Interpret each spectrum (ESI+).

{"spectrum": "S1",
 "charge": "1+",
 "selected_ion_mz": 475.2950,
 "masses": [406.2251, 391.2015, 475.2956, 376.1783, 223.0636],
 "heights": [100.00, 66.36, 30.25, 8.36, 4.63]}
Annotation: Best ion formula, uncertain: C30H39N2O3+. Another ion of the same compound would help confirm this. It comes off at 11.9 min.
Peak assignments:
- 391.2015 = C24H27N2O3+ (loss of C6H12)
- 406.2251 = C25H30N2O3+•
- 475.2956 = C30H39N2O3+ (precursor)

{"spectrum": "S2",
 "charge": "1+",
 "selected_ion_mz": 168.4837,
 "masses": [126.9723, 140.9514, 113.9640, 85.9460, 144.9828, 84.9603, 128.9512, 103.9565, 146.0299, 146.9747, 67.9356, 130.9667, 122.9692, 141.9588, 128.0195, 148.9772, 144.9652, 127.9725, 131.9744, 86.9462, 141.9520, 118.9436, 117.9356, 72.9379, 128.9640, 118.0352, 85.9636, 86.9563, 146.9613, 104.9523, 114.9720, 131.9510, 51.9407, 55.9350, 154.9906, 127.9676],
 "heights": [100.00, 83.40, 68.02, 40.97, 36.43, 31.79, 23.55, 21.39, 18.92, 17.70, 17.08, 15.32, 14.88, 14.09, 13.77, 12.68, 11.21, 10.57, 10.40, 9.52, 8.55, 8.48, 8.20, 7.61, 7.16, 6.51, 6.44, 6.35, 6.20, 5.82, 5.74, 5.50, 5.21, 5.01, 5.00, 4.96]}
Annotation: Reads as inorganic or metal-containing ion. It comes off at 12.0 min.

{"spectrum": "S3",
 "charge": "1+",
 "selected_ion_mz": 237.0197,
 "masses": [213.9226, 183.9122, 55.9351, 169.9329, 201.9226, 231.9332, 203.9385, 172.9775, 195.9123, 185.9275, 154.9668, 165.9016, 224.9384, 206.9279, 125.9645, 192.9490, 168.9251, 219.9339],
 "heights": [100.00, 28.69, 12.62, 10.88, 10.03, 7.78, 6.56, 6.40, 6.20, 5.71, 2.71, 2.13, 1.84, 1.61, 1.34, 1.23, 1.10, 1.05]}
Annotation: Reads as inorganic or metal-containing ion. It comes off at 12.1 min.

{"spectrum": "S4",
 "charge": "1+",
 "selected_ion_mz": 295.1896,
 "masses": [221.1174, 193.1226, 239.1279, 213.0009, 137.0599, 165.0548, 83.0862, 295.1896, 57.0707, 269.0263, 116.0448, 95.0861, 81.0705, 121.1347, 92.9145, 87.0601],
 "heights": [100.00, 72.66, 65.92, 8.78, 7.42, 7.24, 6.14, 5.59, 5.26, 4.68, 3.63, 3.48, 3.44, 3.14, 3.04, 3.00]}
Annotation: C17H27O4+; most likely C17H26O4 as [M+H]+. No structure assigned. It comes off at 12.1 min.
Peak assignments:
- 57.0707 = C4H9+
- 83.0862 = C6H11+
- 137.0599 = C8H9O2+
- 165.0548 = C9H9O3+
- 193.1226 = C12H17O2+
- 221.1174 = C13H17O3+ (loss of C4H10O)
- 239.1279 = C13H19O4+ (loss of C4H8)
- 295.1896 = C17H27O4+ (precursor)

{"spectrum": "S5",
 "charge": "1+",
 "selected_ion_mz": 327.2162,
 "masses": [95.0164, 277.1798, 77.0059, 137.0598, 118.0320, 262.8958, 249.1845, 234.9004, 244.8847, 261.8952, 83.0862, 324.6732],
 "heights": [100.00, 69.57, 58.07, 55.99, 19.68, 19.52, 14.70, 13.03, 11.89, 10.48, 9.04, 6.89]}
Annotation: Best ion formula, uncertain: C18H31O5+. It comes off at 12.2 min.

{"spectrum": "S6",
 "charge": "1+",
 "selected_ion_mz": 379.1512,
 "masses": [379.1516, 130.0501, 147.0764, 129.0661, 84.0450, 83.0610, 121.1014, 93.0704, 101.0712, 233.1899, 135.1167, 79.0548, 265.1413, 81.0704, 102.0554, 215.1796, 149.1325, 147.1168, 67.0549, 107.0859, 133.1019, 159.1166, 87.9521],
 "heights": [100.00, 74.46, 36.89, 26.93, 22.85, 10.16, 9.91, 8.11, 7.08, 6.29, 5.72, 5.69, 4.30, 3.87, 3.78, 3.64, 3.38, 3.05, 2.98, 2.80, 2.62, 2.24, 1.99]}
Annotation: Best ion formula, uncertain: C18H23N2O7+. It comes off at 12.2 min.
Peak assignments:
- 67.0549 = C5H7+
- 79.0548 = C6H7+
- 81.0704 = C6H9+
- 83.0610 = C4H7N2+
- 84.0450 = C4H6NO+
- 93.0704 = C7H9+
- 101.0712 = C4H9N2O+
- 102.0554 = C4H8NO2+
- 121.1014 = C9H13+
- 129.0661 = C5H9N2O2+
- 130.0501 = C5H8NO3+
- 135.1167 = C10H15+
- 147.0764 = C5H11N2O3+
- 147.1168 = C11H15+
- 149.1325 = C11H17+
- 215.1796 = C16H23+
- 379.1516 = C18H23N2O7+ (precursor)

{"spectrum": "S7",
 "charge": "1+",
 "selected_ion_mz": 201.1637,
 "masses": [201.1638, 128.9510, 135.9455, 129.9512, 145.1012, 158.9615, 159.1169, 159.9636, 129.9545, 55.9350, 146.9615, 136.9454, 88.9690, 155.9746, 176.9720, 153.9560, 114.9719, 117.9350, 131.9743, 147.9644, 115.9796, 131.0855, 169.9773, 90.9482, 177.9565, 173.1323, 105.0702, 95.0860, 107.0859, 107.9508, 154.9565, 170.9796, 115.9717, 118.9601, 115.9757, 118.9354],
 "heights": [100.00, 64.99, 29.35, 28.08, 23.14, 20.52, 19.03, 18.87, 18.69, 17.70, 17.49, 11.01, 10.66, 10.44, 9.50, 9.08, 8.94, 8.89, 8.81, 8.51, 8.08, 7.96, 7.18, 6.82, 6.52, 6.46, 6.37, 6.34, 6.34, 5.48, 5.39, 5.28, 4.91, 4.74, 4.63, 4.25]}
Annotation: Reads as inorganic or metal-containing ion. It comes off at 12.3 min.

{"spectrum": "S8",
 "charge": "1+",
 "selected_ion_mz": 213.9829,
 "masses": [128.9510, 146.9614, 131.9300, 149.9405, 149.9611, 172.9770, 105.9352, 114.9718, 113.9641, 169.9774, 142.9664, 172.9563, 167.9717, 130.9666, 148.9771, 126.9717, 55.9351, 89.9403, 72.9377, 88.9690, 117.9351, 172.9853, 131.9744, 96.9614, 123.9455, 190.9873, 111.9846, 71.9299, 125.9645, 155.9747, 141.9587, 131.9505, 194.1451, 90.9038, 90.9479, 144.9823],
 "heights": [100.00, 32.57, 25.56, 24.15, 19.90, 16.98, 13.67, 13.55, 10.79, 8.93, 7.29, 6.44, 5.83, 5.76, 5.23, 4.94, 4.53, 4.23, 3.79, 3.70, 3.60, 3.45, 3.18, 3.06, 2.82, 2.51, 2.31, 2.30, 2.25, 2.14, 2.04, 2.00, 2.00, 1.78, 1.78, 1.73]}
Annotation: Reads as inorganic or metal-containing ion. It comes off at 12.4 min.

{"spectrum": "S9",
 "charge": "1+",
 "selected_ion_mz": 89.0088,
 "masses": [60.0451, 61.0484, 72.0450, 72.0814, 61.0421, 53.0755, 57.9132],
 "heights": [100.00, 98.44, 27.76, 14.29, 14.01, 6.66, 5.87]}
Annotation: No confident match or formula. It comes off at 12.4 min.

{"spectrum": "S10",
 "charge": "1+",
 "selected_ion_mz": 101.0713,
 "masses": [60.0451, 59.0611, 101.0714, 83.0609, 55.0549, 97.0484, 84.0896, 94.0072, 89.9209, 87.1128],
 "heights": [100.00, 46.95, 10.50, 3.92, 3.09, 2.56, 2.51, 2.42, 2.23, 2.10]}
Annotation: Best ion formula, uncertain: C4H9N2O+. It comes off at 12.5 min.
Peak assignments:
- 59.0611 = C2H7N2+ (loss of C2H2O)
- 60.0451 = C2H6NO+ (loss of C2H3N)
- 101.0714 = C4H9N2O+ (precursor)

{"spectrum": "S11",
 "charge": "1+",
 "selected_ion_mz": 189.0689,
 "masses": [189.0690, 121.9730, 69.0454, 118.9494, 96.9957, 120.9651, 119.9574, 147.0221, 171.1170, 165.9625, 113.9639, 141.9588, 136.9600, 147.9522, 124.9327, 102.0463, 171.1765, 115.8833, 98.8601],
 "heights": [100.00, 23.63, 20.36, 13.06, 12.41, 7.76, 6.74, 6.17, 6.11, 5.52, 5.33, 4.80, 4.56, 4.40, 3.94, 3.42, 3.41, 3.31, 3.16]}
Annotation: Losses from the precursor: C3H6 to 147.0221. Low-mass fragments fit 69.0454 C3H5N2+. It comes off at 12.5 min.

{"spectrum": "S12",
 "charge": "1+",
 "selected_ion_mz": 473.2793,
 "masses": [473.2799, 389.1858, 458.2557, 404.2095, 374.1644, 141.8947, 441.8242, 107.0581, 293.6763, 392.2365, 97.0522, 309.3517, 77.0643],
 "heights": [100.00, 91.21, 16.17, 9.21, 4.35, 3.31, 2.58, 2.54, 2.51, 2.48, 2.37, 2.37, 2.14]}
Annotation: Best ion formula, uncertain: C30H37N2O3+. It comes off at 12.6 min.
Peak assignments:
- 389.1858 = C24H25N2O3+ (loss of C6H12)
- 404.2095 = C25H28N2O3+•
- 473.2799 = C30H37N2O3+ (precursor)

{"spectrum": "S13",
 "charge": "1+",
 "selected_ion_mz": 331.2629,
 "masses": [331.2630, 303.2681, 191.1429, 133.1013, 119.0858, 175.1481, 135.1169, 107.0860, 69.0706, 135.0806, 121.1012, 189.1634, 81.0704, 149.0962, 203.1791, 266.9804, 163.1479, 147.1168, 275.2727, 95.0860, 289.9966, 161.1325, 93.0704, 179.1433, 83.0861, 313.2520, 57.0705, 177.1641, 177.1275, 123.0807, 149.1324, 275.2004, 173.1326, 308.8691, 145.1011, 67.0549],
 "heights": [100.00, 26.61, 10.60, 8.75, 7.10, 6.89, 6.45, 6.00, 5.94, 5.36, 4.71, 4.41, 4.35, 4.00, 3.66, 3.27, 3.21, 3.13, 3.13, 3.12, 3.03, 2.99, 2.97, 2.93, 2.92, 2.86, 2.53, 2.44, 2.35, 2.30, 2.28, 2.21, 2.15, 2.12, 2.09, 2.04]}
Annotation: The ion is C22H35O2+. It comes off at 12.7 min.
Peak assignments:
- 57.0705 = C4H9+
- 67.0549 = C5H7+
- 69.0706 = C5H9+
- 81.0704 = C6H9+
- 83.0861 = C6H11+
- 93.0704 = C7H9+
- 95.0860 = C7H11+
- 107.0860 = C8H11+
- 119.0858 = C9H11+
- 121.1012 = C9H13+
- 123.0807 = C8H11O+
- 133.1013 = C10H13+
- 135.0806 = C9H11O+
- 135.1169 = C10H15+
- 145.1011 = C11H13+
- 147.1168 = C11H15+
- 149.0962 = C10H13O+
- 149.1324 = C11H17+
- 161.1325 = C12H17+
- 163.1479 = C12H19+
- 173.1326 = C13H17+
- 175.1481 = C13H19+
- 177.1275 = C12H17O+
- 177.1641 = C13H21+
- 179.1433 = C12H19O+
- 191.1429 = C13H19O+
- 331.2630 = C22H35O2+ (precursor)

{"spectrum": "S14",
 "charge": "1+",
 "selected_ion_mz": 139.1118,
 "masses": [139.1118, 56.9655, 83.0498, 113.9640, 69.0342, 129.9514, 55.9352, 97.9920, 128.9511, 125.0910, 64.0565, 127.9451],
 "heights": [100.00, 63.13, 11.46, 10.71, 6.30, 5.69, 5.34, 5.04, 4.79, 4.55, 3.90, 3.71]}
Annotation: The ion is C9H15O+. Possibly formed in the source. It comes off at 12.9 min.

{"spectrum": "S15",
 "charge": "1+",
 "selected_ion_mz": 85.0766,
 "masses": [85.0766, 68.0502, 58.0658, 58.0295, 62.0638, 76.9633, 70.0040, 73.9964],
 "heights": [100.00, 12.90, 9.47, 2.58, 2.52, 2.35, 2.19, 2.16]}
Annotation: Losses from the precursor: NH3 to 68.0502, HCN to 58.0658. Low-mass fragments fit 68.0502 C4H6N+, 58.0658 C3H8N+. It comes off at 12.9 min.

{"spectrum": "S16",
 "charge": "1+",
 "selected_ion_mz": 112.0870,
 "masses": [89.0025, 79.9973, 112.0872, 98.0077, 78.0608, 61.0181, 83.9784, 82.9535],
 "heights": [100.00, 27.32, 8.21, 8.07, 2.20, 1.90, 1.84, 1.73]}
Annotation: Best ion formula, uncertain: C5H10N3+. The call may need more than this one scan. Much of the strong signal is not assigned to this ion. It comes off at 13.0 min.

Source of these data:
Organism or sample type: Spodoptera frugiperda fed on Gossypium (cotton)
Acquired on: Q Exactive
Preparation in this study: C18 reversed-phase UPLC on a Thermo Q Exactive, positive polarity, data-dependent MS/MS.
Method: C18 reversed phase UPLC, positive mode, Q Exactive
Material: larval midgut content
Dataset: Massive Cotton pos gutcontent faeces
MassIVE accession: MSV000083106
